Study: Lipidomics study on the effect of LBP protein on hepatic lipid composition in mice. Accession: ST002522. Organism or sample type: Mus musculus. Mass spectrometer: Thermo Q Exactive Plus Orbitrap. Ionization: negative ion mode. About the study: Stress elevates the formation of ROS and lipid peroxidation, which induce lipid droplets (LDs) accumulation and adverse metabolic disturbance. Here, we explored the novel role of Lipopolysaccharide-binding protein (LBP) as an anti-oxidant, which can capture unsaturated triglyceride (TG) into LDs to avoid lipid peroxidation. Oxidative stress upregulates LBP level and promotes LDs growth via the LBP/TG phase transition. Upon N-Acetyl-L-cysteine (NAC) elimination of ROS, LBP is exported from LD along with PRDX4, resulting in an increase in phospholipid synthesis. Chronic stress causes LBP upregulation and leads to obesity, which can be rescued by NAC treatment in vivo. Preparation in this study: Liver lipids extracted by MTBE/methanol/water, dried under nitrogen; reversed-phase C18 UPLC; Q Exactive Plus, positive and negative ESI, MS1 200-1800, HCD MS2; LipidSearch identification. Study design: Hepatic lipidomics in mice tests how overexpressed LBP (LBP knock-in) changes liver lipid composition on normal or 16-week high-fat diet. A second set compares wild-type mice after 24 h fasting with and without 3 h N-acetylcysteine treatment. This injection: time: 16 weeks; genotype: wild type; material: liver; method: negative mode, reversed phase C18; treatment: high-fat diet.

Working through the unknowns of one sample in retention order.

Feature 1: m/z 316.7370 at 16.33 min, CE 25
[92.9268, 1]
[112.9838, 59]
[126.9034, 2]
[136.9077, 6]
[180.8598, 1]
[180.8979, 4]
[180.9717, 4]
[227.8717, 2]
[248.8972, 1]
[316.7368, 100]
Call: Likely inorganic or metal-containing ion. (p = 0.80) The spectrum may be mixed.

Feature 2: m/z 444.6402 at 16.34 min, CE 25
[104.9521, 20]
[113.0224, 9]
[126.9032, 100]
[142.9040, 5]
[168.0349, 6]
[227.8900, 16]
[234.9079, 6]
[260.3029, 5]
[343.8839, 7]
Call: Likely inorganic or metal-containing ion. (p = 0.80)

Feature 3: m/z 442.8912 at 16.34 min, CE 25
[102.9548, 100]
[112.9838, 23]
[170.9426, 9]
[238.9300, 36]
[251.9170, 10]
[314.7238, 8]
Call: Likely inorganic or metal-containing ion. (p = 0.80)

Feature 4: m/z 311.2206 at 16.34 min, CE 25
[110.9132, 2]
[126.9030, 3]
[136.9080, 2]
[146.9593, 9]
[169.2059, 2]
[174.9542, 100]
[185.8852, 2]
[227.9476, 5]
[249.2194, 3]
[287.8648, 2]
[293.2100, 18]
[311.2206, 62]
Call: Best ion formula, uncertain: C18H31O4-. Some main peaks are unassigned, so the spectrum may be mixed. The spectrum may be mixed.

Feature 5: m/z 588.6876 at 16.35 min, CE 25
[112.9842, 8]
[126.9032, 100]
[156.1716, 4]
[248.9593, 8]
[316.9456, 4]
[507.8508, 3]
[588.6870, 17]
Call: Likely inorganic or metal-containing ion. (p = 0.80) The spectrum may be mixed.

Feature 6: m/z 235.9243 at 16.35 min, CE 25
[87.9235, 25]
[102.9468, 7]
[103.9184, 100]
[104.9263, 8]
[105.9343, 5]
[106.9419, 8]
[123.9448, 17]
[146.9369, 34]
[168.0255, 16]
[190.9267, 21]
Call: Likely inorganic or metal-containing ion. (p = 0.80)

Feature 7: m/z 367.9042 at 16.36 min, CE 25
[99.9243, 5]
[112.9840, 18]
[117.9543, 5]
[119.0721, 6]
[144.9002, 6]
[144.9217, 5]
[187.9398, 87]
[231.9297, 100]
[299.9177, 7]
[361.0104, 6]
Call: Likely inorganic or metal-containing ion. (p = 0.80)

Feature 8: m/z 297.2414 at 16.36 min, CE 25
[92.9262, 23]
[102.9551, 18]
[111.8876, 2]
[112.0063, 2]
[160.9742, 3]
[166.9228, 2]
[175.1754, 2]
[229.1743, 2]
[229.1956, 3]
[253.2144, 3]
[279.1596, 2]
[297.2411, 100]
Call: Likely inorganic or metal-containing ion. (p = 0.80)

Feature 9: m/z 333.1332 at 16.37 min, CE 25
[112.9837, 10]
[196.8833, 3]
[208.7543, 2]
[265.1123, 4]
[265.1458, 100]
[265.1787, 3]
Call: Best ion formula, uncertain: C13H26NaO6S-. Another ion of the same compound would help confirm this. (p = 0.62).
Peaks: 265.1458 C12H25O4S- (loss of CHNaO2)

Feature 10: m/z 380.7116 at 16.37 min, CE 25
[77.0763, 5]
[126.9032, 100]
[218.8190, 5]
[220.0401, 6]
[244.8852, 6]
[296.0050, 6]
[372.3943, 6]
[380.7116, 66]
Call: Likely inorganic or metal-containing ion. (p = 0.65)

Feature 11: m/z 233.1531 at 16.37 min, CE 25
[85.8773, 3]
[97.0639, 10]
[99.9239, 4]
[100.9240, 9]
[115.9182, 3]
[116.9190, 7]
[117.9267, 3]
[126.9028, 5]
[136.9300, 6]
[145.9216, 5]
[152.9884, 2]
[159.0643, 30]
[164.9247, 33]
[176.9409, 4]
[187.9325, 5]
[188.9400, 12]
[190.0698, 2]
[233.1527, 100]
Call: Best ion formula, uncertain: C15H21O2-. Another ion of the same compound would help confirm this. The spectrum may be mixed.

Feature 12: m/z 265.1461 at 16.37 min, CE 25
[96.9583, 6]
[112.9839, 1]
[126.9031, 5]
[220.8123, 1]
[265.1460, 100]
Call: Likely inorganic or metal-containing ion. (p = 0.80)

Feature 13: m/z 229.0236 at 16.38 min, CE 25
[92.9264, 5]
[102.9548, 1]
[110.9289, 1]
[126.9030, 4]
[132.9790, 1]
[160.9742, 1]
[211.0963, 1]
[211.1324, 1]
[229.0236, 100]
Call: Likely inorganic or metal-containing ion. (p = 0.80)

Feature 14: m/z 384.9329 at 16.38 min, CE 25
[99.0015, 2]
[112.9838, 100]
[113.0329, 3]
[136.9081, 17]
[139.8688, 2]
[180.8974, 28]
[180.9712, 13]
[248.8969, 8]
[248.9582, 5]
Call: Likely inorganic or metal-containing ion. (p = 0.80)

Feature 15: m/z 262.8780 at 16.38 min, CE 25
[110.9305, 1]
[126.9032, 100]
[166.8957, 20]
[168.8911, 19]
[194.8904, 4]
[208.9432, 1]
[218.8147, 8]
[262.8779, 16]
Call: Likely inorganic or metal-containing ion. (p = 0.80)
